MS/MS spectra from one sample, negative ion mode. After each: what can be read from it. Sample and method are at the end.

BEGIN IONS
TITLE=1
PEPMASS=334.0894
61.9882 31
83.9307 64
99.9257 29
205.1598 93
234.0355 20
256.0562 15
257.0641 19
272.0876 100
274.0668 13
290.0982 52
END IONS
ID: Precursor loses CO2 to 290.0982, C2H4O2 to 274.0668. CE 40.

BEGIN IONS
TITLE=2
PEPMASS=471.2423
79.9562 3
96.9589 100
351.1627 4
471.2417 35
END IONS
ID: Ion C24H39O7S-, likely [M-H]- of C24H40O7S; structure open. Likely class: Steroids and steroid derivatives. Confidence 0.86. CE 50.
Possible structures for C24H40O7S [M-H]- (probability): 0.18 CC(CCC(=O)O)C1CCC2C3CCC4CC(OS(=O)(=O)O)CCC4(C)C3CC(O)C12C; 0.05 deoxycholic acid 12-sulfate, CC(CCC(=O)O)C1CCC2C3CCC4CC(O)CCC4(C)C3CC(OS(=O)(=O)O)C12C; 0.05 Chenodeoxycholic acid sulfate, CC(CCC(=O)O)C1CCC2C3C(OS(=O)(=O)O)CC4CC(O)CCC4(C)C3CCC12C; 0.03 Ursodeoxycholic acid 3-sulfate, CC(CCC(=O)O)C1CCC2C3C(O)CC4CC(OS(=O)(=O)O)CCC4(C)C3CCC12C; 0.69 not listed
Fragment ions: 96.9589 HO4S-; 471.2417 C24H39O7S- (precursor)

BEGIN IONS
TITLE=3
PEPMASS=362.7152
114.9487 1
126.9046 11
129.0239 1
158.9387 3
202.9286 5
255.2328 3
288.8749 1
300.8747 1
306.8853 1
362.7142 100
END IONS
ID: Reads as inorganic or metal-containing ion. Confidence 0.80. CE 25.

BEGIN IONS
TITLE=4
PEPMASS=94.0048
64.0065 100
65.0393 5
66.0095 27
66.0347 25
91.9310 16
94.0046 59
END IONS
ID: Ion C3N3O-, likely [M-H]- of C3HN3O; structure open. CE 25.

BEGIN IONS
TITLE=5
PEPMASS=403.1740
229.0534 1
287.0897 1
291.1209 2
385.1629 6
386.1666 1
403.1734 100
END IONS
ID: Tentative composition C20H28NaO7-. This ion alone may not settle the call. Confidence 0.80. CE 20.
Fragment ions: 287.0897 C14H16NaO5-; 291.1209 C14H20NaO5-; 385.1629 C20H26NaO6- (loss of H2O); 403.1734 C20H28NaO7- (precursor)

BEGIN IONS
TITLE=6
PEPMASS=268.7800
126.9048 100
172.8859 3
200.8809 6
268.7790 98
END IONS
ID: Reads as inorganic or metal-containing ion. Confidence 0.80. CE 30.

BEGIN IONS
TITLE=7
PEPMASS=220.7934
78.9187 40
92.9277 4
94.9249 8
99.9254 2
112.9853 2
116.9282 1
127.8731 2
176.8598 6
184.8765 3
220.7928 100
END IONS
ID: Reads as inorganic or metal-containing ion. Confidence 0.80. CE 25.

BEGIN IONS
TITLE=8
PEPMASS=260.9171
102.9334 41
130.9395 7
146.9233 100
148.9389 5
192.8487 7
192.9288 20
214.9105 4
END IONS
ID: Reads as inorganic or metal-containing ion. Confidence 0.80. CE 15.

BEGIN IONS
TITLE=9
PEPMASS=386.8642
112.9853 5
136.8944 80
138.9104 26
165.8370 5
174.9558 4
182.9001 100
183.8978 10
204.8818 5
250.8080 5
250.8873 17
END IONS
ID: Reads as inorganic or metal-containing ion. Confidence 0.80. CE 20.

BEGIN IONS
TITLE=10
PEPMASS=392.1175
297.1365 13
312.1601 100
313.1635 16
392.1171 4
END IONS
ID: Ion C19H22NO6S-, likely [M-H]- of C19H23NO6S; structure open. Confidence 0.80. CE 30.
Fragment ions: 312.1601 C19H22NO3- (loss of SO3); 392.1171 C19H22NO6S- (precursor)

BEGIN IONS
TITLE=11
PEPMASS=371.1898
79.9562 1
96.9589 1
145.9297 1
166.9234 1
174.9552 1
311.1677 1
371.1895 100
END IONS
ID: Ion formula C19H31O5S-; adduct and structure open. CE 25.

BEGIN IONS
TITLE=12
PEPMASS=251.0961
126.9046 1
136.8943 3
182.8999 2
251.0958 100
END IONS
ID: Ion formula C10H19O5S-; adduct and structure open. A better scan would help confirm this. CE 10.

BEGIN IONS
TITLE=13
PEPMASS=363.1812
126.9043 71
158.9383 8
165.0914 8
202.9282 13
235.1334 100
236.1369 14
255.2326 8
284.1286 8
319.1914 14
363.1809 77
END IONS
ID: Tentative composition C20H27O6-. Confidence 0.63. CE 25.
Fragment ions: 165.0914 C10H13O2-; 235.1334 C14H19O3-; 319.1914 C19H27O4- (loss of CO2); 363.1809 C20H27O6- (precursor)

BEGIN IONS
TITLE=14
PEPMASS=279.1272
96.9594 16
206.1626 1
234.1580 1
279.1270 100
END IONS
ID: Ion C12H23O5S-, likely [M-H]- of C12H24O5S; structure open. Confidence 0.71. CE 25.
Fragment ions: 96.9594 HO4S-; 279.1270 C12H23O5S- (precursor)

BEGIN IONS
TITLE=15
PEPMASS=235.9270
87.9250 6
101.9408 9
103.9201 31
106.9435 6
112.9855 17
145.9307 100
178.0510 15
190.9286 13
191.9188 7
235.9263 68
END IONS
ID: Reads as inorganic or metal-containing ion. A better scan would help confirm this. Confidence 0.77. CE 10.

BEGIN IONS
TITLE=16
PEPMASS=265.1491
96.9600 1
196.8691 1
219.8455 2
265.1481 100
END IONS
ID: Ion formula C12H25O4S-; adduct and structure open. A better scan would help confirm this. CE 15.

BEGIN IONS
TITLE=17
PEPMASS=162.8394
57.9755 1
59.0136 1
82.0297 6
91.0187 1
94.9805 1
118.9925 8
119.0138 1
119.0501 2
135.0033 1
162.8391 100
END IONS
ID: Not annotated. CE 25.

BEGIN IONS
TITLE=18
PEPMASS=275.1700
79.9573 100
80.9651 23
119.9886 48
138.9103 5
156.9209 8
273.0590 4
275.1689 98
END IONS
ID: Candidate ion formulas, none certain: C14H27O3S- (47% of fragment height). CE 40.

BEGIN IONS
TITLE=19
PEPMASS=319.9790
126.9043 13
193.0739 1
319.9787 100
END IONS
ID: Reads as inorganic or metal-containing ion. Confidence 0.80. CE 30.

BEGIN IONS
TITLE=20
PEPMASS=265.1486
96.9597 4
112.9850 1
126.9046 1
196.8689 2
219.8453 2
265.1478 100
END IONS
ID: Ion C12H25O4S-, likely [M-H]- of C12H26O4S; structure open. CE 20.

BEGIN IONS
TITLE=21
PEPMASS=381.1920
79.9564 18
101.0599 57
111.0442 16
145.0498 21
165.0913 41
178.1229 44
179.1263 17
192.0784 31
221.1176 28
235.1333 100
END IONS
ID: Ion C20H29O7-, likely [M-H]- of C20H30O7; structure open. Confidence 0.79. CE 50.
Possible structures for C20H30O7 [M-H]- (probability): 0.13 C=C1C(=O)OC2C1C(O)C(=O)C(C)CCCC(C)(O)C2OC(=O)C(C)CC; 0.87 not listed
Fragment ions: 101.0599 C5H9O2-; 111.0442 C6H7O2-; 145.0498 C6H9O4-; 165.0913 C10H13O2-; 192.0784 C11H12O3-•; 221.1176 C13H17O3-; 235.1333 C14H19O3-

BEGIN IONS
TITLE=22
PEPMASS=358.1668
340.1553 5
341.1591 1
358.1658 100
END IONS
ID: Ion C20H24NO5-, likely [M-H]- of C20H25NO5; structure open. Confidence 0.81. CE 30.
Fragment ions: 340.1553 C20H22NO4- (loss of H2O); 358.1658 C20H24NO5- (precursor)

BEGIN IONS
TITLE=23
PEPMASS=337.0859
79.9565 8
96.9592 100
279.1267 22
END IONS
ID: Candidate ion formulas, none certain: C15H17N2O5S- (62% of fragment height). CE 50.

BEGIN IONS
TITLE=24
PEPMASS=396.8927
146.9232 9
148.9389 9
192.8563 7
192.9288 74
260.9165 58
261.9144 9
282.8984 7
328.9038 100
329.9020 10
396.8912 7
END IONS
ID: Reads as inorganic or metal-containing ion. Confidence 0.80. CE 10.

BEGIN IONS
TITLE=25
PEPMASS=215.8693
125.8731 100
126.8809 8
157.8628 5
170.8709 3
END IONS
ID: Reads as inorganic or metal-containing ion. Confidence 0.80. CE 25.

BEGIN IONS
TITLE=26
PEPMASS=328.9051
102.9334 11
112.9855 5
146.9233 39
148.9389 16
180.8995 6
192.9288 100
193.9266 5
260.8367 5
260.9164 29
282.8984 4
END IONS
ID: Reads as inorganic or metal-containing ion. Confidence 0.80. CE 10.

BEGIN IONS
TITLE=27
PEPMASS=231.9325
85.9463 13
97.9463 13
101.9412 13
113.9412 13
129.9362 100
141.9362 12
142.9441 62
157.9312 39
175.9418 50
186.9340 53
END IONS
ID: Reads as inorganic or metal-containing ion. Confidence 0.80. CE 25.

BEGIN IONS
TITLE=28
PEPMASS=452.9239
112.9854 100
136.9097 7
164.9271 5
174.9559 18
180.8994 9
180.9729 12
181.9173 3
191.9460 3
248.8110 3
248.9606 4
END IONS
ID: Reads as inorganic or metal-containing ion. Confidence 0.80. CE 30.

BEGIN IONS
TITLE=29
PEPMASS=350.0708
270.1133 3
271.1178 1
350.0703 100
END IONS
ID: Tentative composition C16H16NO6S-. Confidence 0.50. CE 10.
Fragment ions: 270.1133 C16H16NO3- (loss of SO3); 350.0703 C16H16NO6S- (precursor)

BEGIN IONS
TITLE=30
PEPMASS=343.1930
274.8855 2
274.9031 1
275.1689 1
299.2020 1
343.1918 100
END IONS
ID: Ion C21H27O4-, likely [M-H]- of C21H28O4; structure open. CE 10.

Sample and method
Study organism: Homo sapiens
Project: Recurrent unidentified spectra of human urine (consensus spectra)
